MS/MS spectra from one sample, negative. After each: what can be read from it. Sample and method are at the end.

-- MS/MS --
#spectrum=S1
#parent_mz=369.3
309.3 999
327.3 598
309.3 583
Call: Best ion formula, uncertain: C22H41O4-. Another ion of the same compound would help confirm this. Retention time: 9.3 min.

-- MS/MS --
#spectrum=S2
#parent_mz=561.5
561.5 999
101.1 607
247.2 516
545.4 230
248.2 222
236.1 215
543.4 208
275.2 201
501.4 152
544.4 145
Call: Ion C35H61O5-, likely [M-H]- of C35H62O5; structure open. Another ion of the same compound would help confirm this. (p = 0.76). Retention time: 10.3 min.

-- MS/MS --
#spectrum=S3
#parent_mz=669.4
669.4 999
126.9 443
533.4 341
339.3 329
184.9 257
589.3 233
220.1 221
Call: Best ion formula, uncertain: C37H62ClO8-. Another ion of the same compound would help confirm this. Retention time: 10.6 min.

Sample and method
Source: Asparagopsis taxiformis
Acquired on: Bruker timsTOF
This injection: time: Fall; material: gametophyte thalli; sampling year: 2021; month: 10; fractiontype: F'
Dataset: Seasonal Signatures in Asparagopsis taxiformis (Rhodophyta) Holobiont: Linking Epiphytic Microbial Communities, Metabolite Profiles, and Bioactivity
